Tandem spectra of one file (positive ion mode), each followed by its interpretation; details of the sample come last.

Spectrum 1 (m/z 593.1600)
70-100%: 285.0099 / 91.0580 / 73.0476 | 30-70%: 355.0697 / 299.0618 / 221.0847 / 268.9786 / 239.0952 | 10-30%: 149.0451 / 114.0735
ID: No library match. Formula: undetermined. Eluted at 64.5 min.

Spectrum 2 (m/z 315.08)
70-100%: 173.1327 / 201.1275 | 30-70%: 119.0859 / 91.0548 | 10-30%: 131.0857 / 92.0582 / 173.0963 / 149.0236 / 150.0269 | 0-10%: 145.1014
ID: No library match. Formula: undetermined. Small ions: 131.0857 C10H11+, 119.0859 C9H11+, 91.0548 C7H7+. Often a marker: 91.0548 (benzyl or tropylium); isomers are possible. Eluted at 64.6 min.

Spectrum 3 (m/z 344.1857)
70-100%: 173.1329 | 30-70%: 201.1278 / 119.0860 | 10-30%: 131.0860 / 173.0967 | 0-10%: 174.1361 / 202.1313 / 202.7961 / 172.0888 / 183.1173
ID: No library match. Formula: undetermined. Small ions: 173.1329 C13H17+, 131.0860 C10H11+, 119.0860 C9H11+. Eluted at 64.6 min.

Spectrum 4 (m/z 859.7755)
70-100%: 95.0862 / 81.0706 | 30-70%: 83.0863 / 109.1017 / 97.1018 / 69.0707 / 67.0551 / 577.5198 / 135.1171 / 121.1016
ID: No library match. Formula: undetermined. Small ions: 95.0862 C7H11+, 83.0863 C6H11+, 81.0706 C6H9+. Eluted at 64.6 min.

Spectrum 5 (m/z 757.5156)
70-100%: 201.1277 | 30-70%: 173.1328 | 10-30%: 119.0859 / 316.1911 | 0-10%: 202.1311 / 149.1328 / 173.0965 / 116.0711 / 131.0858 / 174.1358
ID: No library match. Formula: undetermined. Small ions: 173.1328 C13H17+, 119.0859 C9H11+, 116.0711 C5H10NO2+. Eluted at 64.6 min.

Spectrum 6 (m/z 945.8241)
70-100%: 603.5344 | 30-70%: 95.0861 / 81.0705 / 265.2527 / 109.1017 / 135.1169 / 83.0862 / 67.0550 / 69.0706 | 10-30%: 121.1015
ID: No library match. Formula: undetermined. Small ions: 109.1017 C8H13+, 95.0861 C7H11+, 81.0705 C6H9+. Eluted at 64.6 min.

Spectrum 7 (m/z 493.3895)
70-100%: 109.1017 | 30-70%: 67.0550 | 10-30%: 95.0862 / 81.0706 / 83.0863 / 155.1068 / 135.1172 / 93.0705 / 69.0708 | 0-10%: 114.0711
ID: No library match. Formula: undetermined. Small ions: 109.1017 C8H13+, 95.0862 C7H11+, 67.0550 C5H7+. Eluted at 64.7 min.

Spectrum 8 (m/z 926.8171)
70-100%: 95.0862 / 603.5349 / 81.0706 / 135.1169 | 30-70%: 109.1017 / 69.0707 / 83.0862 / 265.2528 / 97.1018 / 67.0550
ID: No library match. Formula: undetermined. Small ions: 109.1017 C8H13+, 95.0862 C7H11+, 81.0706 C6H9+. Eluted at 64.7 min.

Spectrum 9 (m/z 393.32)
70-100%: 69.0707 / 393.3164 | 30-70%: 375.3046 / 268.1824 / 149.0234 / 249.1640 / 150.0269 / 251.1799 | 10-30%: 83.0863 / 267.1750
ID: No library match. Formula: undetermined. Small ions: 83.0863 C6H11+, 69.0707 C5H9+. Eluted at 64.8 min.

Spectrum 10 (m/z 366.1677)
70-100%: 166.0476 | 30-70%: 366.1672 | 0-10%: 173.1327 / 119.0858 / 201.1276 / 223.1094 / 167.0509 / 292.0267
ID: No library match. Formula: undetermined. Small ions: 173.1327 C13H17+, 119.0858 C9H11+. Eluted at 64.8 min.

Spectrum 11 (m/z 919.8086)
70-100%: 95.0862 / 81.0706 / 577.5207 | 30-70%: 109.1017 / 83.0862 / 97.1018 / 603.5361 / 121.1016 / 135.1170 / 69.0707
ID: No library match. Formula: undetermined. Small ions: 109.1017 C8H13+, 95.0862 C7H11+, 81.0706 C6H9+. Eluted at 64.8 min.

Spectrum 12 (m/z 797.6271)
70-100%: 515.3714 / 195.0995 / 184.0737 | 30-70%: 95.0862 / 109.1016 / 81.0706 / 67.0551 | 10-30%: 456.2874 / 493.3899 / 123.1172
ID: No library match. Formula: undetermined. Small ions: 109.1016 C8H13+, 95.0862 C7H11+, 81.0706 C6H9+. Eluted at 64.8 min.

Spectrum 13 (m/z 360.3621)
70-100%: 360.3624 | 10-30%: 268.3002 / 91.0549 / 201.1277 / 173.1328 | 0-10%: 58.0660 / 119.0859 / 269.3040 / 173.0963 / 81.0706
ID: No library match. Formula: undetermined. Small ions: 119.0859 C9H11+, 91.0549 C7H7+, 58.0660 C3H8N+. Often a marker: 91.0549 (benzyl or tropylium); isomers are possible. Eluted at 64.9 min.

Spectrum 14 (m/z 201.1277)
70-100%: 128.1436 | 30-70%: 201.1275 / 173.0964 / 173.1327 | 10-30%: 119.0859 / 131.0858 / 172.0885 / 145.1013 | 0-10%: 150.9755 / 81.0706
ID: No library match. Formula: undetermined. Small ions: 173.1327 C13H17+, 128.1436 C8H18N+, 119.0859 C9H11+. Eluted at 64.9 min.

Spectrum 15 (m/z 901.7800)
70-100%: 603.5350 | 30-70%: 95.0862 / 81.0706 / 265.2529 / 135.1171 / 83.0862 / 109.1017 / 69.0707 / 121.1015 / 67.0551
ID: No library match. Formula: undetermined. Small ions: 95.0862 C7H11+, 83.0862 C6H11+, 81.0706 C6H9+. Eluted at 65.0 min.

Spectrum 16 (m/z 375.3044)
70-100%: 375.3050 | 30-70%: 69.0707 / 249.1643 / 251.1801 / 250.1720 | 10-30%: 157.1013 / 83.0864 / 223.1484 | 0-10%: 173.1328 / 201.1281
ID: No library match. Formula: undetermined. Small ions: 157.1013 C12H13+, 83.0864 C6H11+, 69.0707 C5H9+. Eluted at 65.2 min.

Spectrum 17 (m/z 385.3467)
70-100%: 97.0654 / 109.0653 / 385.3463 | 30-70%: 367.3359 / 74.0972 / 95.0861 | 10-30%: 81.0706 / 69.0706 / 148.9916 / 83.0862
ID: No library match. Formula: undetermined. Small ions: 109.0653 C7H9O+, 97.0654 C6H9O+, 74.0972 C4H12N+. Eluted at 65.2 min.

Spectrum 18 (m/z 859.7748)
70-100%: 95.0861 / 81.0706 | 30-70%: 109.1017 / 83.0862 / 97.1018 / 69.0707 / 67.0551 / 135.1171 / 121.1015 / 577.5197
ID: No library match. Formula: undetermined. Small ions: 109.1017 C8H13+, 95.0861 C7H11+, 81.0706 C6H9+. Eluted at 65.3 min.

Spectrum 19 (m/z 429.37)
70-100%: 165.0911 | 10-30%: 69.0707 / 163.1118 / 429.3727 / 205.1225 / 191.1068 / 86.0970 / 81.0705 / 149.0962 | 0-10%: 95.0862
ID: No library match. Formula: undetermined. Small ions: 86.0970 C5H12N+, 81.0705 C6H9+, 69.0707 C5H9+. Eluted at 65.3 min.

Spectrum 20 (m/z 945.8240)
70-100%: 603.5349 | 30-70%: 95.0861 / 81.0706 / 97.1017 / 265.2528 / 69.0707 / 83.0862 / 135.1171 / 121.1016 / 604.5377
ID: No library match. Formula: undetermined. Small ions: 97.1017 C7H13+, 95.0861 C7H11+, 81.0706 C6H9+. Eluted at 65.3 min.

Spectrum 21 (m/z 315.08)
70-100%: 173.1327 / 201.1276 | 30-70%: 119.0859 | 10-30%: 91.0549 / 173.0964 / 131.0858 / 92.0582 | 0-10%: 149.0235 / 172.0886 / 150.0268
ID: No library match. Formula: undetermined. Small ions: 131.0858 C10H11+, 119.0859 C9H11+, 91.0549 C7H7+. Often a marker: 91.0549 (benzyl or tropylium); isomers are possible. Eluted at 65.4 min.

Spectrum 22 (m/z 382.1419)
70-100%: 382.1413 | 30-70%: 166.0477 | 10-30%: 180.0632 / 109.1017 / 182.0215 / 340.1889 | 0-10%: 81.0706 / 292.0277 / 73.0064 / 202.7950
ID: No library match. Formula: undetermined. Small ions: 109.1017 C8H13+, 81.0706 C6H9+. Eluted at 65.4 min.

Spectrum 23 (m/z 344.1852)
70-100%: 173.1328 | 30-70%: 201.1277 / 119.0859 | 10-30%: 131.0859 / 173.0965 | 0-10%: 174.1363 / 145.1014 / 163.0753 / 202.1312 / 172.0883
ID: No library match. Formula: undetermined. Small ions: 173.1328 C13H17+, 131.0859 C10H11+, 119.0859 C9H11+. Eluted at 65.4 min.

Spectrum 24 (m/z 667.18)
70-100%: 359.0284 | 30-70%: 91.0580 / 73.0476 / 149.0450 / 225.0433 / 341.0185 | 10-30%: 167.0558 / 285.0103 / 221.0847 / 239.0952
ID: Reads as siloxane background ion. Confidence 0.95. Eluted at 65.5 min.

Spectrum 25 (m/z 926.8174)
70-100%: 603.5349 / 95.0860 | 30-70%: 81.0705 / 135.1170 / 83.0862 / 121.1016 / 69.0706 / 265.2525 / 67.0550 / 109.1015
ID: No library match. Formula: undetermined. Small ions: 95.0860 C7H11+, 83.0862 C6H11+, 81.0705 C6H9+. Eluted at 65.5 min.

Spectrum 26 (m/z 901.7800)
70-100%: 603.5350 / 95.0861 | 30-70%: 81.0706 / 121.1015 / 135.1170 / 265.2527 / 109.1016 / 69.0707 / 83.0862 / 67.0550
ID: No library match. Formula: undetermined. Small ions: 121.1015 C9H13+, 95.0861 C7H11+, 81.0706 C6H9+. Eluted at 65.6 min.

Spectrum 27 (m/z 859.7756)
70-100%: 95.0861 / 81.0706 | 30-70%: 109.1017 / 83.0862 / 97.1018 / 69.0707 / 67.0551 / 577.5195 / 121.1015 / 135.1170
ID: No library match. Formula: undetermined. Small ions: 109.1017 C8H13+, 95.0861 C7H11+, 81.0706 C6H9+. Eluted at 65.6 min.

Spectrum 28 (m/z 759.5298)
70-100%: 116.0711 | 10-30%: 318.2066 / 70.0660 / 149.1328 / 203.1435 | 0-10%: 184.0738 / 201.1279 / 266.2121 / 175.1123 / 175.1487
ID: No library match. Formula: undetermined. Small ions: 116.0711 C5H10NO2+, 70.0660 C4H8N+. Often a marker: 70.0660 (proline immonium); isomers are possible. Eluted at 65.7 min.

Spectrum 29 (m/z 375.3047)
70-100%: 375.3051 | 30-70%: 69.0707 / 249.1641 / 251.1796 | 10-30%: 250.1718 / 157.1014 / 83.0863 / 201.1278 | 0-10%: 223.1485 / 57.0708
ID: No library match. Formula: undetermined. Small ions: 157.1014 C12H13+, 83.0863 C6H11+, 69.0707 C5H9+. Eluted at 65.7 min.

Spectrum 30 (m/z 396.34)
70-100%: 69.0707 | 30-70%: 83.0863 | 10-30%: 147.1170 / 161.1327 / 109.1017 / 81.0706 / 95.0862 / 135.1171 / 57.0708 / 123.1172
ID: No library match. Formula: undetermined. Small ions: 147.1170 C11H15+, 83.0863 C6H11+, 69.0707 C5H9+. Eluted at 65.7 min.

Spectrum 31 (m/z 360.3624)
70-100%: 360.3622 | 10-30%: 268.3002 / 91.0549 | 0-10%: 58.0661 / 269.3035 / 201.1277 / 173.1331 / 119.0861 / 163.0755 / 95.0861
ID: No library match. Formula: undetermined. Small ions: 119.0861 C9H11+, 91.0549 C7H7+, 58.0661 C3H8N+. Often a marker: 91.0549 (benzyl or tropylium); isomers are possible. Eluted at 65.7 min.

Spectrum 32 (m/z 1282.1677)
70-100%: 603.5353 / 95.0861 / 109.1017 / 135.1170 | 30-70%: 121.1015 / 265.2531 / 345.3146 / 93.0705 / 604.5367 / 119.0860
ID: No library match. Formula: undetermined. Small ions: 121.1015 C9H13+, 109.1017 C8H13+, 95.0861 C7H11+. Eluted at 65.7 min.

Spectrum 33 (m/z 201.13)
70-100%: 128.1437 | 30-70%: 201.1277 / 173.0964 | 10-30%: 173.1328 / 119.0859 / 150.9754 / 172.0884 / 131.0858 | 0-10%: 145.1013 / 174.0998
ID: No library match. Formula: undetermined. Small ions: 128.1437 C8H18N+. Eluted at 65.8 min.

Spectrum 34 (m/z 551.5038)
70-100%: 95.0862 / 81.0706 | 30-70%: 57.0708 / 83.0863 / 71.0863 / 109.1017 / 85.1018 / 97.1017 / 149.1329 | 10-30%: 202.7957
ID: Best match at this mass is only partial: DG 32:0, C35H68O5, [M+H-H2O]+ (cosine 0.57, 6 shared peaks). Formula: undetermined. Small ions: 95.0862 C7H11+, 81.0706 C6H9+, 57.0708 C4H9+. Eluted at 65.8 min.

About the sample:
Organism: Aspergillus aculeatus
Mass spectrometer: Q Exactive
Data set: FAC-MS A terreus
Keywords: FAC-MS
MassIVE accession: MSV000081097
